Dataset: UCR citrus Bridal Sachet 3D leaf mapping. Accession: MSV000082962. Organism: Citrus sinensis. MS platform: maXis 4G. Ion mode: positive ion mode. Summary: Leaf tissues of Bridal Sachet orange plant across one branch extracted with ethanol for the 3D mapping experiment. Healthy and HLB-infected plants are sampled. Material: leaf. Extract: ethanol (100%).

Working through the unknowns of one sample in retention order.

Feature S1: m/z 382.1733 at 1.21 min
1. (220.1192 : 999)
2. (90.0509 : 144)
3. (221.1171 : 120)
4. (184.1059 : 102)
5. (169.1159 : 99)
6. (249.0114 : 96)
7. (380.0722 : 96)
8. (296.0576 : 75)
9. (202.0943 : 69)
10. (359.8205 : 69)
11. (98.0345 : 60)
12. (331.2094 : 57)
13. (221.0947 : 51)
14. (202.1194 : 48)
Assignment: [M+H]+ of C15H27NO10; a weak lead is CC(C)(COC1OC(CO)C(O)C(O)C1O)C(O)C(=O)NCCC(=O)O or something close to it. Class: Fatty Acyls. This scan alone may not settle the call. Confidence 0.52.
Ranked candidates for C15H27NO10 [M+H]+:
  21% CC(C)(COC1OC(CO)C(O)C(O)C1O)C(O)C(=O)NCCC(=O)O
  79% not listed

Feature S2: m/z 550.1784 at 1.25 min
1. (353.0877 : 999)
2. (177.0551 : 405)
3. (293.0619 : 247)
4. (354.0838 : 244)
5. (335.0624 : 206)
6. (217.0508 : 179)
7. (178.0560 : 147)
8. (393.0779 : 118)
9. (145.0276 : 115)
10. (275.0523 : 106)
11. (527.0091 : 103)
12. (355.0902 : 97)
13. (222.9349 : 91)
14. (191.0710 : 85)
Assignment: Not annotated.

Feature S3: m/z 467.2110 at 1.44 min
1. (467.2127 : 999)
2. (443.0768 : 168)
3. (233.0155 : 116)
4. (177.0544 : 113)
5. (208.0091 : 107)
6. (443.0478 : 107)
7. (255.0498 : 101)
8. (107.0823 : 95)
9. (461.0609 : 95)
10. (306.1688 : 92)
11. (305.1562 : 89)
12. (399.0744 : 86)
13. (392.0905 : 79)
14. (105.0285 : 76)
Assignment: The ion is C18H36NaO12+. Another ion of the same compound would help confirm this.

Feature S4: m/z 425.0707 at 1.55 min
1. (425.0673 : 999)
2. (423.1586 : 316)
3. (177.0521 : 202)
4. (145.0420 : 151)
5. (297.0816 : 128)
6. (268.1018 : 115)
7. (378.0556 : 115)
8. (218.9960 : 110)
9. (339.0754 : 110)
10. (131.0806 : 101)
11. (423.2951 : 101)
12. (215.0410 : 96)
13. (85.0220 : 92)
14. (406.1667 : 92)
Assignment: The ion is C16H18NaO12+. Another ion of the same compound would help confirm this.

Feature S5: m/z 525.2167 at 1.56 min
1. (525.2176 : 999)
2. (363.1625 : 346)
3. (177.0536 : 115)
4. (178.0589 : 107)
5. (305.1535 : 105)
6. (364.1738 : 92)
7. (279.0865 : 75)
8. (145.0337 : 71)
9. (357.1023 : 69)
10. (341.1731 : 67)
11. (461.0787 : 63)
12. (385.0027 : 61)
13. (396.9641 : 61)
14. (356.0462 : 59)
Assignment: Tentative composition C20H38NaO14+. Another ion of the same compound would help confirm this.

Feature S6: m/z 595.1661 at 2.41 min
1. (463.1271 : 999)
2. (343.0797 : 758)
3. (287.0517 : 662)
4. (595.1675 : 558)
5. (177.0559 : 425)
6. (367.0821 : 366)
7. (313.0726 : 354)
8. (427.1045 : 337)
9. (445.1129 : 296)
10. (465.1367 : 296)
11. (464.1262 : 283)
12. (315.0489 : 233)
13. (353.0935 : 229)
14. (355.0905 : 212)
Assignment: Assigned ions: 367.0821 C20H15O7+, 343.0797 C18H15O7+, 313.0726 C10H17O11+, 287.0517 C15H11O6+. The ion is C27H31O15+. Confidence 0.98.

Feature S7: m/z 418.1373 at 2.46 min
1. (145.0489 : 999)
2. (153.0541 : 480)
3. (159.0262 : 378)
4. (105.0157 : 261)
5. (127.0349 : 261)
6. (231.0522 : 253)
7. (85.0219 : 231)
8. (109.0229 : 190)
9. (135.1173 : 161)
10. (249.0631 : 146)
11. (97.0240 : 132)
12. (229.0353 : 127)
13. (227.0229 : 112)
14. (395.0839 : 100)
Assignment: Tentative composition C17H24NO11+. This scan alone may not settle the call. Confidence 0.82.

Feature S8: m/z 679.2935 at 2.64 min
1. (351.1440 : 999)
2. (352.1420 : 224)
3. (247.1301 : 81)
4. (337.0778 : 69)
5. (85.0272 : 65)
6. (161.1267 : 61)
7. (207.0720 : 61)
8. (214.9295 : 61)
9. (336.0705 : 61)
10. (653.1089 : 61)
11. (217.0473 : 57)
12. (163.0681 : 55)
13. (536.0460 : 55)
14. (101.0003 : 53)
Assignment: Fragment formulas: 351.1440 C18H23O7+, 337.0778 C12H17O11+. Tentative composition C32H48NaO14+. Confidence 0.55.

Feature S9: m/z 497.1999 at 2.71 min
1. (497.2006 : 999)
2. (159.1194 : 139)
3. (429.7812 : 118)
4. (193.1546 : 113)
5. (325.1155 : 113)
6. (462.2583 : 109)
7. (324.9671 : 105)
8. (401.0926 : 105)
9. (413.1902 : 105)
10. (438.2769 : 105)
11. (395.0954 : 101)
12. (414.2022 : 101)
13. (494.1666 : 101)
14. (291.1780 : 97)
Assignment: The ion is C22H34NaO11+. Another ion of the same compound would help confirm this.

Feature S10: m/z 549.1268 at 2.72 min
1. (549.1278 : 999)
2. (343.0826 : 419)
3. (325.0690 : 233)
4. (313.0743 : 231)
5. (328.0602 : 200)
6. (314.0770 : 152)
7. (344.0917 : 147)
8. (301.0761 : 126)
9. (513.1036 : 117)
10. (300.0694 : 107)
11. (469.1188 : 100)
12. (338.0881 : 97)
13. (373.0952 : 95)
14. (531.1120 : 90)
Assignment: The ion is C25H25O14+. This scan alone may not settle the call. Confidence 0.95.

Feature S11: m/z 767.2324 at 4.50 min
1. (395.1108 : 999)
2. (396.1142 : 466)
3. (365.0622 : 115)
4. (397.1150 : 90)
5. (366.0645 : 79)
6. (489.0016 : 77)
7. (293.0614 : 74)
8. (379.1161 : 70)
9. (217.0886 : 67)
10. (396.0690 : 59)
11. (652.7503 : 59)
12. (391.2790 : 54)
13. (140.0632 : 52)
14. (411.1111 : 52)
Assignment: The ion is C40H40NaO14+. This scan alone may not settle the call. Confidence 0.91.

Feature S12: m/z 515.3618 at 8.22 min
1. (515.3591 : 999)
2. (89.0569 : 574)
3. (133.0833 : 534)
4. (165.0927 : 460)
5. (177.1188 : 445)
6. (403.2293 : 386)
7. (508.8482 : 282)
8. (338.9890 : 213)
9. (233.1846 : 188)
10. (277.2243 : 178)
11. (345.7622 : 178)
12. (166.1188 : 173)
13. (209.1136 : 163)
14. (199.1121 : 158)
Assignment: Tentative composition C28H51O8+. This scan alone may not settle the call. Much of the strong signal is not assigned to this ion.

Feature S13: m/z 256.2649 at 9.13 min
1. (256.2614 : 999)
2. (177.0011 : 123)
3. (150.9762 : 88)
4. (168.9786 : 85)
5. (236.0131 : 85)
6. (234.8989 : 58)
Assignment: Tentative composition C16H34NO+. This scan alone may not settle the call.

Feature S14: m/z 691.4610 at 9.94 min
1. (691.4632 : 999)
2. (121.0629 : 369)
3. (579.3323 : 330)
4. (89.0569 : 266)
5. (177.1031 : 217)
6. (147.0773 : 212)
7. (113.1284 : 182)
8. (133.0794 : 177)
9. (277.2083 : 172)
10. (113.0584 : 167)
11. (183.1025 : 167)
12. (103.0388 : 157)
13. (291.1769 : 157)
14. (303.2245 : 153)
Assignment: Tentative composition C36H67O12+. This scan alone may not settle the call. Much of the strong signal is not assigned to this ion.

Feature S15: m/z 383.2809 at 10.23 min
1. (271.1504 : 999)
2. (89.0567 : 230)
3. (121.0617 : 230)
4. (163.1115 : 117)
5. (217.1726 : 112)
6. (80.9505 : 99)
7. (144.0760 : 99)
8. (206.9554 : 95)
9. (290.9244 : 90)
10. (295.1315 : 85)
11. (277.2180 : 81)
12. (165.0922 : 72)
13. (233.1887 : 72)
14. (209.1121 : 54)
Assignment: Tentative composition C22H39O5+. Another ion of the same compound would help confirm this. Confidence 0.87.

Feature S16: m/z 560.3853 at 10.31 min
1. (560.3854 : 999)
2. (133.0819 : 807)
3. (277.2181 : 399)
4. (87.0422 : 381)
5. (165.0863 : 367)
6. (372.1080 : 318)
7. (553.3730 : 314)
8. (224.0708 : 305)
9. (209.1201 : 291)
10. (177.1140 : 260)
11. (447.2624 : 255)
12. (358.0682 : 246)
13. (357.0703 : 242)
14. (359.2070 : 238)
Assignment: Tentative composition C30H55O9+. What was isolated is the M+1 isotope of that ion.

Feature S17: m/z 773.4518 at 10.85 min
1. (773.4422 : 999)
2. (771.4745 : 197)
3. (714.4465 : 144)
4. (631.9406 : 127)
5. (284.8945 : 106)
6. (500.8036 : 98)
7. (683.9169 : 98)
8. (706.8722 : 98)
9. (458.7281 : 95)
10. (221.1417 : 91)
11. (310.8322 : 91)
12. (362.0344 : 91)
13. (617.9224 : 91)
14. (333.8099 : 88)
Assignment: Tentative composition C38H70KO13+. Another ion of the same compound would help confirm this.

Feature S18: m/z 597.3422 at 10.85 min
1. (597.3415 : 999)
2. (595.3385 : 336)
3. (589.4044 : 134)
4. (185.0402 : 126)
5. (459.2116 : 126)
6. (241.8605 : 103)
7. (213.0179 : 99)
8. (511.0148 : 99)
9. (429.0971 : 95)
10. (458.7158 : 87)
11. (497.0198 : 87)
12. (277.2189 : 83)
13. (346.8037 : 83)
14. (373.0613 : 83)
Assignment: The ion is C30H54KO9+. Another ion of the same compound would help confirm this.

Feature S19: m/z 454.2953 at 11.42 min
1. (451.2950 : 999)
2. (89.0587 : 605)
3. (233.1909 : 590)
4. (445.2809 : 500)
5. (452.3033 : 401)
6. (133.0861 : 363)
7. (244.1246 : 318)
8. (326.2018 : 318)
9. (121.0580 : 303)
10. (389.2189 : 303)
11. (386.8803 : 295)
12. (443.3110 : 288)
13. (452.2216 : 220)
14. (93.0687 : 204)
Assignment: Low-mass fragments fit 89.0587 C4H9O2+. Possible markers: 89.0587 (polyethylene glycol unit).

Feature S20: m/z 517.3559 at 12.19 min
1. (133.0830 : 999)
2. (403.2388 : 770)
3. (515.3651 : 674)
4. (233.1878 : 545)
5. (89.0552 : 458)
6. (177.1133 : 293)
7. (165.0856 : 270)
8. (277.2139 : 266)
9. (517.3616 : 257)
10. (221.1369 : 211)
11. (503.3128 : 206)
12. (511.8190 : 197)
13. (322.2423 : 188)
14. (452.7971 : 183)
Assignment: Tentative composition C28H51O8+. What was isolated is the M+2 isotope of that ion.

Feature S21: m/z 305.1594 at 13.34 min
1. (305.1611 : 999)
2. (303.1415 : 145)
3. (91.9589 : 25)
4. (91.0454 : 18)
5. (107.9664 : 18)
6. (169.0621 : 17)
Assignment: Formula candidates: C15H21N4O3+ (score 0.12, explains 55%).

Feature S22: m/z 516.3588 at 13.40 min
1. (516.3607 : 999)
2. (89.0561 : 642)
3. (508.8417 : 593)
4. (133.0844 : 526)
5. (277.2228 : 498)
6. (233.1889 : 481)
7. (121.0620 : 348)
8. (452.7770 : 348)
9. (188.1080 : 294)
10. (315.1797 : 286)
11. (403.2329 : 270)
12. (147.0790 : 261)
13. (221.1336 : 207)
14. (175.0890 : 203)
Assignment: Tentative composition C28H51O8+. What was isolated is the M+1 isotope of that ion.

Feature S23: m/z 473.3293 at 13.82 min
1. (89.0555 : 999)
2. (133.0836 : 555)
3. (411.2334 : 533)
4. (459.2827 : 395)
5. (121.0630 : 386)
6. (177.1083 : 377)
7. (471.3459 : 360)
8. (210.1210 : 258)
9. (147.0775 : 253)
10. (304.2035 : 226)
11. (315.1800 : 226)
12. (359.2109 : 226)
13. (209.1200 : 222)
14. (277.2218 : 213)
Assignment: Unknown.

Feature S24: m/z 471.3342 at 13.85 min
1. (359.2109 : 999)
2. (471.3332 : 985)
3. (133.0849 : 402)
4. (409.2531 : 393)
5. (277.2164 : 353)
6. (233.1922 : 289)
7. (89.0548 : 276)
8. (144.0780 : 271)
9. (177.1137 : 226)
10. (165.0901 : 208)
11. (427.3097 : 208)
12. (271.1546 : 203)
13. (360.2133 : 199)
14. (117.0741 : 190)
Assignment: Tentative composition C26H47O7+. Another ion of the same compound would help confirm this. Much of the strong signal is not assigned to this ion.

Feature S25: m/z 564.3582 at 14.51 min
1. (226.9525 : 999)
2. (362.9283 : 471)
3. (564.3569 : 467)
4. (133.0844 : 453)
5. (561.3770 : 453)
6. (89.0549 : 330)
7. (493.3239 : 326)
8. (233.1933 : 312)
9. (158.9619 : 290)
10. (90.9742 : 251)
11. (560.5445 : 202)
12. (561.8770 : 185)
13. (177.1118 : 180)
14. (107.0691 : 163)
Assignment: Assigned ions: 177.1118 C8H17O4+, 107.0691 C4H11O3+. Tentative composition C24H54NO13+. Much of the strong signal is not assigned to this ion.

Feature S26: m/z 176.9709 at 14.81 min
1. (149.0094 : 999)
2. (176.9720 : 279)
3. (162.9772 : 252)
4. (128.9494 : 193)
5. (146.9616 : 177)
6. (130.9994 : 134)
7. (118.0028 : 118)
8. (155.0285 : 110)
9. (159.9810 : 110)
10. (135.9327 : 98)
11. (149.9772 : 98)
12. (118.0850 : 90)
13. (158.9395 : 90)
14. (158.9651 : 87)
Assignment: Peaks explained: 146.9616 H5O5P2+, 128.9494 H3O4P2+. Tentative composition CH7O6P2+. Much of the strong signal is not assigned to this ion.
